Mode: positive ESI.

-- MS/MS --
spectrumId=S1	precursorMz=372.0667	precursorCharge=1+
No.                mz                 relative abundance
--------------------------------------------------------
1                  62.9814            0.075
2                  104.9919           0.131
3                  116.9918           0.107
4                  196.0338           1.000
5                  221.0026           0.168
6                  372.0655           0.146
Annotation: Precursor loses C6H8O6 to 196.0338. Formula: undetermined. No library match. Elutes at 7.4 min. CE 35.

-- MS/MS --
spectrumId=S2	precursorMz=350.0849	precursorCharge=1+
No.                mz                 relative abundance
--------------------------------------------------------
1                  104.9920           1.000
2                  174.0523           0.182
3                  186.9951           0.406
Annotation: Ion formula C14H17NNaO8+; adduct and structure open. Another ion of the same compound would help confirm this. Some main peaks are unassigned, so the spectrum may be mixed. Elutes at 7.4 min. CE 35.

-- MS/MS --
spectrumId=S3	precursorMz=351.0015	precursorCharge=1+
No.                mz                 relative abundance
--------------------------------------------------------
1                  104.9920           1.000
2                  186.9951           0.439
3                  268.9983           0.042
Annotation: Reads as salt cluster ion (C8H12O8Na5+). Estimated probability 0.97. Elutes at 7.5 min. CE 35.

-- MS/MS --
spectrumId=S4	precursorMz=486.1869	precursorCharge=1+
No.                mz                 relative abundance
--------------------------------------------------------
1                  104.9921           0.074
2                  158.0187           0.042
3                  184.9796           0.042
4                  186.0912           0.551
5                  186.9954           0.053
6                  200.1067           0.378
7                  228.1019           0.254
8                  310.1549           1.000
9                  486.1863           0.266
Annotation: Tentatively Cc1nccn1CC1CCc2c(c3cccc(OC4OC(C(=O)O)C(O)C(O)C4O)c3n2C)C1=O or a related isomer (C24H27N3O8, [M+H]+). Class: Indoles and derivatives. Estimated probability 0.52. Elutes at 7.6 min. CE 35.
Possible structures for C24H27N3O8 [M+H]+ (probability): Cc1nccn1CC1CCc2c(c3cccc(OC4OC(C(=O)O)C(O)C(O)C4O)c3n2C)C1=O, p=36% | none of these, p=64%
Fragment ions: 158.0187 C4H4N3O4+ | 186.0912 C12H12NO+ | 200.1067 C13H14NO+ | 228.1019 C14H14NO2+ | 310.1549 C18H20N3O2+ (C6H8O6 lost) | 486.1863 C24H28N3O8+ (precursor)

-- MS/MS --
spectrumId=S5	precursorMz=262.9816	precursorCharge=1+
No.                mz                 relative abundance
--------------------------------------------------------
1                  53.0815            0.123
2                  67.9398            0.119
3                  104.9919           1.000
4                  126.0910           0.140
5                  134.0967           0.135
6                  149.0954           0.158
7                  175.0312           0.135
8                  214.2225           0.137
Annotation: Formula: undetermined. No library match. Elutes at 7.7 min. CE 35.

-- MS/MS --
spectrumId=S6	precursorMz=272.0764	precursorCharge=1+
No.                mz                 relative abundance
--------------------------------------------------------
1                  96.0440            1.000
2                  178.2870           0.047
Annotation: Tentative composition C11H14NO7+. Estimated probability 0.78. Elutes at 7.8 min. CE 35.
Possible structures for C11H13NO7 [M+H]+ (probability): 3-hydroxypyridine glucuronide, O=C(O)C1OC(Oc2cccnc2)C(O)C(O)C1O, p=23% | none of these, p=77%
Fragment ions: 96.0440 C5H6NO+ (C6H8O6 lost)

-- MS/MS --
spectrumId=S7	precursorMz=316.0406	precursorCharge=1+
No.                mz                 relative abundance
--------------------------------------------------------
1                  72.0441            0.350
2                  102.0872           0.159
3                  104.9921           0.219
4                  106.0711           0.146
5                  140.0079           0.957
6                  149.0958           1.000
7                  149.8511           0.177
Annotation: Precursor loses C6H8O6 to 140.0079. By mass alone: 72.0441 C3H6NO+. Candidate ion formulas, none certain: C6H16NNaO10P+, score 0.13. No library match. Elutes at 7.8 min. CE 35.

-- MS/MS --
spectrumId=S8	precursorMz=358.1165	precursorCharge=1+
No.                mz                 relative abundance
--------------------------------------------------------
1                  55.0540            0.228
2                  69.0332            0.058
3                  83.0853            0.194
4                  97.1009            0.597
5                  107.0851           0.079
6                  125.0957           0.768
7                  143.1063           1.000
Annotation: Candidate ion formulas, none certain: C12H24NO9S+, score 0.72; C14H21N3O6P+, score 0.26. Assuming C12H24NO9S+: assigned ions: 143.1063 C8H15O2+, 125.0957 C8H13O+, 107.0851 C8H11+, 97.1009 C7H13+, 83.0853 C6H11+, 69.0332 C4H5O+, 55.0540 C4H7+. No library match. Elutes at 8.1 min. CE 35.

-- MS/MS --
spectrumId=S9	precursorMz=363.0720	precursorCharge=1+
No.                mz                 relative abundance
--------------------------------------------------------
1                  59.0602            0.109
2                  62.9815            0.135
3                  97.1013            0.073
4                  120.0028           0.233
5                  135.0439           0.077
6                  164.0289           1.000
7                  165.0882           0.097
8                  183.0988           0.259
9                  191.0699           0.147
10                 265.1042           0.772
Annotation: By mass alone: 97.1013 C7H13+, 59.0602 C2H7N2+. Candidate ion formulas, none certain: C18H19O4S2+, score 0.31. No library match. Elutes at 8.1 min. CE 35.

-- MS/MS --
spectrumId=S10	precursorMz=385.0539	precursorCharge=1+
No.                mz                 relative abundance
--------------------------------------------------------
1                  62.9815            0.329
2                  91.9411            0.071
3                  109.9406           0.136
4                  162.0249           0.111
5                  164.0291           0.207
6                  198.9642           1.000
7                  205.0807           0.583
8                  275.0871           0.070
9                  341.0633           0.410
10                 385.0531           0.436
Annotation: Precursor loses CO2 to 341.0633. Candidate ion formulas, none certain: C13H14N4O8P+, score 0.49. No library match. Elutes at 8.1 min. CE 35.

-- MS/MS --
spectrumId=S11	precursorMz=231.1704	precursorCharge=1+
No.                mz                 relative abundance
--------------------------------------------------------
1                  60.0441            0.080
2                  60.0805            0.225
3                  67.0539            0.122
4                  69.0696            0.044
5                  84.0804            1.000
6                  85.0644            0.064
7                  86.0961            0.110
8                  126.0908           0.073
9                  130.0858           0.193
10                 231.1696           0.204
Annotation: [M]+ of C11H23N2O3, probably (5-acetamido-5-carboxypentyl)-trimethylazanium, CC(=O)NC(CCCC[N+](C)(C)C)C(=O)O. Class: Carboxylic acids and derivatives. Estimated probability 0.76. Elutes at 8.2 min. CE 35.
Possible structures for C11H23N2O3 [M]+ (probability): (5-acetamido-5-carboxypentyl)-trimethylazanium, CC(=O)NC(CCCC[N+](C)(C)C)C(=O)O, p=76% | none of these, p=24%
Fragment ions: 60.0441 C2H6NO+ (C9H17NO2 lost) | 60.0805 C3H10N+ protonated trimethylamine | 67.0539 C5H7+ (C6H16N2O3 lost) | 69.0696 C5H9+ (C6H14N2O3 lost) | 84.0804 C5H10N+ (C6H13NO3 lost) | 85.0644 C5H9O+ (C6H14N2O2 lost) | 86.0961 C5H12N+ (C6H11NO3 lost) | 126.0908 C7H12NO+ (C4H11NO2 lost) | 130.0858 C6H12NO2+ (C5H11NO lost) | 231.1696 C11H23N2O3+ (precursor)

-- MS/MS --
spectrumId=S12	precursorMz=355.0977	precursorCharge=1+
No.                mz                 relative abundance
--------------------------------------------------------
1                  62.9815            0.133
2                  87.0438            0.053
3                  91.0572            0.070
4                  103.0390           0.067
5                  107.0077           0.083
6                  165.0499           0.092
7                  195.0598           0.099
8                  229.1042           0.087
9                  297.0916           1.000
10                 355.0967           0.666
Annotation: By mass alone: 103.0390 C4H7O3+, 87.0438 C4H7O2+. Formula: undetermined. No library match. Elutes at 8.4 min. CE 35.

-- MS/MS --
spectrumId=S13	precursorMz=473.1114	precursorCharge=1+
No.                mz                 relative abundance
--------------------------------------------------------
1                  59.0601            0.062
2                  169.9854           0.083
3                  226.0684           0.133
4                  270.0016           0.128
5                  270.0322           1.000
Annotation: Precursor loses C8H13NO5 to 270.0322. By mass alone: 59.0601 C2H7N2+. Formula: undetermined. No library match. Elutes at 8.4 min. CE 35.

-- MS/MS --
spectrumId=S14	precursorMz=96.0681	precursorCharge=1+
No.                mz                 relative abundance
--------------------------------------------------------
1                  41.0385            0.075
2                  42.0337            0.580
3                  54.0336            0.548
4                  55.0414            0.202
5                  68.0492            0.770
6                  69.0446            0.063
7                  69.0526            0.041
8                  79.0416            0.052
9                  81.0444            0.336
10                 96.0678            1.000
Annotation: By mass alone: 81.0444 C4H5N2+, 69.0446 C3H5N2+, 68.0492 C4H6N+, 54.0336 C3H4N+, 42.0337 C2H4N+, 41.0385 C3H5+. Formula: undetermined. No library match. Elutes at 9.0 min. CE 35.

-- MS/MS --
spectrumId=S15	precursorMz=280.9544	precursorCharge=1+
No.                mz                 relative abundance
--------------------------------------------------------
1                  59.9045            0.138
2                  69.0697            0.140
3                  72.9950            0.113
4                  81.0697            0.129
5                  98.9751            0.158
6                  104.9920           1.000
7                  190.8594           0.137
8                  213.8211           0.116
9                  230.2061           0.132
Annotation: By mass alone: 69.0697 C5H9+. Formula: undetermined. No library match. Elutes at 10.6 min. CE 35.

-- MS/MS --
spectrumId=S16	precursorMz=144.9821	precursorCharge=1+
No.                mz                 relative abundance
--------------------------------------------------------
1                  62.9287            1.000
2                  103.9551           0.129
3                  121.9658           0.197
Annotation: Reads as inorganic or metal-containing ion. Estimated probability 0.80. Elutes at 12.0 min. CE 35.

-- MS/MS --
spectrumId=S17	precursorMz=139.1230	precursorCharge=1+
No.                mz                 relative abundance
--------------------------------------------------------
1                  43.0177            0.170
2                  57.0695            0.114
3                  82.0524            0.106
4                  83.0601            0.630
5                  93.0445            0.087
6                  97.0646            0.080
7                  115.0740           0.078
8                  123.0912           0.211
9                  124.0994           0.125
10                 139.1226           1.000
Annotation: Ion formula C8H15N2+; adduct and structure open. This scan alone may not settle the call. Estimated probability 0.98. Elutes at 14.0 min. CE 35.
Fragment ions: 57.0695 C4H9+ (C4H6N2 lost) | 83.0601 C4H7N2+ (C4H8 lost) | 123.0912 C7H11N2+ (CH4 lost) | 139.1226 C8H15N2+ (precursor)

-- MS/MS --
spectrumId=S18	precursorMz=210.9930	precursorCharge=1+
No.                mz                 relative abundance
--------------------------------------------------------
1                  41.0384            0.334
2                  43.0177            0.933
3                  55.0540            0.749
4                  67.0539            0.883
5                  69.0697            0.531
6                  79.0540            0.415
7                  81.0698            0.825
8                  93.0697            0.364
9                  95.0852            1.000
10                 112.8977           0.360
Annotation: Formula: undetermined. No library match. Elutes at 14.9 min. CE 35.

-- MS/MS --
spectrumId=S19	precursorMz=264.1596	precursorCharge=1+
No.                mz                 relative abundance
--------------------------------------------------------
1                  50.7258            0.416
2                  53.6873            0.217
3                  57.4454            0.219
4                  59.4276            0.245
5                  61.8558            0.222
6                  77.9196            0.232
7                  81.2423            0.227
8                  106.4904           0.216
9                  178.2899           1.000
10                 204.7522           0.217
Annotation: Ion formula C15H22NO3+; adduct and structure open. This scan alone may not settle the call. Some main peaks are unassigned, so the spectrum may be mixed. Elutes at 15.0 min. CE 35.

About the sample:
Sample origin: Homo sapiens
Mass spectrometer: Thermo Orbitrap Fusion Lumos Tribrid
Clinical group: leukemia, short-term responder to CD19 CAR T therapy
Time: day 28 after CAR T infusion
Method: HILIC positive
Material: bone marrow serum
Treatment: CD19 CAR T cell therapy
Run details: sample source: Bone marrow serum
Project: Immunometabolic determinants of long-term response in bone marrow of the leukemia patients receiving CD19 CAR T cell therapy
